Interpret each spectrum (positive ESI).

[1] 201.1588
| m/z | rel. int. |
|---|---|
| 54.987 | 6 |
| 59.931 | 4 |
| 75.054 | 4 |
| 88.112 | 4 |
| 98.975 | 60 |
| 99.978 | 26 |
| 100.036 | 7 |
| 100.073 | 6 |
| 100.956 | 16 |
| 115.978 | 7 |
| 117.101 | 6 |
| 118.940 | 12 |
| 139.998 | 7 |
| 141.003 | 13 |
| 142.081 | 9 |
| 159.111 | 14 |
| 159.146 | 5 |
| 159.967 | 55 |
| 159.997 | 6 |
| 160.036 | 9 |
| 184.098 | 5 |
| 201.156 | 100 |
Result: Precursor loses C3H6 to 159.111. Fragments with one fitting formula: 88.112 C5H14N+, 75.054 C2H7N2O+. RT = 16 s

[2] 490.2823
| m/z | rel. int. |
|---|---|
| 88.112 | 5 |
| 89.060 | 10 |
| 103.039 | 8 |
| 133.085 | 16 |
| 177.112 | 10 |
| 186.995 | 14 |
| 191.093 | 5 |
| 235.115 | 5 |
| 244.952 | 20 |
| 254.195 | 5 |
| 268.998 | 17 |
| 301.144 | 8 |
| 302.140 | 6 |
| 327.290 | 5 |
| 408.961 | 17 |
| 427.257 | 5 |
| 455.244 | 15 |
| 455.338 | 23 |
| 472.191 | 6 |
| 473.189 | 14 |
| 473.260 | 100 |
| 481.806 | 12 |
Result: Precursor loses H2O + NH3 to 455.244. Fragments with one fitting formula: 103.039 C4H7O3+, 89.060 C4H9O2+, 88.112 C5H14N+. Ranked ion formulas (unconfirmed): C24H44NO7S+ (score 0.19, explains 56%). RT = 22 s

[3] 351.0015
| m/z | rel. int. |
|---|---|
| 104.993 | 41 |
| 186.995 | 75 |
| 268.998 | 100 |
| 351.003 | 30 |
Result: Probably not a sample metabolite as such: salt cluster ion, C8H12O8Na5+. (p = 0.88). RT = 22 s

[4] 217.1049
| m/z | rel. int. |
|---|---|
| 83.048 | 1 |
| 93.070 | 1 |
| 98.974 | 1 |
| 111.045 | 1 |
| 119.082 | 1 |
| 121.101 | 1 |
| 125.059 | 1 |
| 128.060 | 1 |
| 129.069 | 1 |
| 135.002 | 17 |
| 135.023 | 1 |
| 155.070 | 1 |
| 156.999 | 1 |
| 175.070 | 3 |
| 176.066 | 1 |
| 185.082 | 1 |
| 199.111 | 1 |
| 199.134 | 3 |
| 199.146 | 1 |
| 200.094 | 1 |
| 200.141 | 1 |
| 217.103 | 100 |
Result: No confident match or formula. RT = 25 s

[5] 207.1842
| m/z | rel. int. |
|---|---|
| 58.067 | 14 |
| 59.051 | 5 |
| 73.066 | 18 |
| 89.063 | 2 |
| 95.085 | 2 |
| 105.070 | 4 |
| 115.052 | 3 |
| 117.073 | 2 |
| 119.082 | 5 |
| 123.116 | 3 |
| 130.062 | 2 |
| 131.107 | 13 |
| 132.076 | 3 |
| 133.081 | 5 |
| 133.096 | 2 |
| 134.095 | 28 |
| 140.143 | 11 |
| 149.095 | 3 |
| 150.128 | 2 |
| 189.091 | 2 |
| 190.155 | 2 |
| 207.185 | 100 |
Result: Fragments with one fitting formula: 150.128 C10H16N+, 140.143 C9H18N+, 105.070 C8H9+, 95.085 C7H11+. RT = 28 s

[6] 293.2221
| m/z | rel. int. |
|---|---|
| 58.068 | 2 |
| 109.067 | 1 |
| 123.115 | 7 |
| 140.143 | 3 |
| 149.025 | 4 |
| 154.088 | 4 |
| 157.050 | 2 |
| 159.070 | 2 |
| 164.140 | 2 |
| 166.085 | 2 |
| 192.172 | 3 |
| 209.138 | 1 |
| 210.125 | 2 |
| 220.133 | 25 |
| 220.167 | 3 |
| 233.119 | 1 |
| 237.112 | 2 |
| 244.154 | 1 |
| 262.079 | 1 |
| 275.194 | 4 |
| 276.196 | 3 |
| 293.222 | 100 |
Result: C17H29N2O2+; most likely C17H28N2O2 as [M+H]+. No structure assigned. (p = 0.77). RT = 29 s.
Ranked candidates for C17H28N2O2 [M+H]+: endomide, CCN(CC)C(=O)C1C2C=CC(C2)C1C(=O)N(CC)CC 43% | CC1(C)CC(N2C(=O)C3CCCCC3C2=O)CC(C)(C)N1 18% | other 39%
Peaks: m/z 293.222 C17H29N2O2+ (precursor) | m/z 276.196 C17H26NO2+ (loss of NH3) | m/z 220.133 C13H18NO2+ (loss of C4H11N) | m/z 140.143 C9H18N+

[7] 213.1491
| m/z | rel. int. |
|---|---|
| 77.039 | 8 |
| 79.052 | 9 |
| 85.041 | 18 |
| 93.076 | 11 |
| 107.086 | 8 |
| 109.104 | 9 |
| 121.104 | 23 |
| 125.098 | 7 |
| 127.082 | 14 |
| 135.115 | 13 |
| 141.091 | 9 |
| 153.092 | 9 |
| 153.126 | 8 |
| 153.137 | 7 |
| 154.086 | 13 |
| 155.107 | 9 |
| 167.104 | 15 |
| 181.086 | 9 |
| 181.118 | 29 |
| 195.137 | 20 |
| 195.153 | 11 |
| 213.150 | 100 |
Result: The ion is C12H21O3+. RT = 30 s

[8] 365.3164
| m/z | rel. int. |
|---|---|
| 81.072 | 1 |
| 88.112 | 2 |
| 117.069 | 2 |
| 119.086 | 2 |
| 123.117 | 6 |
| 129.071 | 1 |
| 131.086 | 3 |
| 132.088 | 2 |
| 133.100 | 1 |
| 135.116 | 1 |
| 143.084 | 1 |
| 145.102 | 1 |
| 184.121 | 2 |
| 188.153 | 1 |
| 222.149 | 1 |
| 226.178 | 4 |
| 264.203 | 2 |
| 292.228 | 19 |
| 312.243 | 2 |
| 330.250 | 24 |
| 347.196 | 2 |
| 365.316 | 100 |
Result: The ion is C22H41N2O2+. A better scan would help confirm this. RT = 49 s

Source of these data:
Source: Mus musculus
Study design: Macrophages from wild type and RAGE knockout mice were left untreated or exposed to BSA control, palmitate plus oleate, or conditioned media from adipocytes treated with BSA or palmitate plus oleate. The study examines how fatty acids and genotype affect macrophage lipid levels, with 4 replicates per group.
Run details: treatment: BSA (control); method: QTOF positive mode; genotype: wild type; material: macrophages
Project: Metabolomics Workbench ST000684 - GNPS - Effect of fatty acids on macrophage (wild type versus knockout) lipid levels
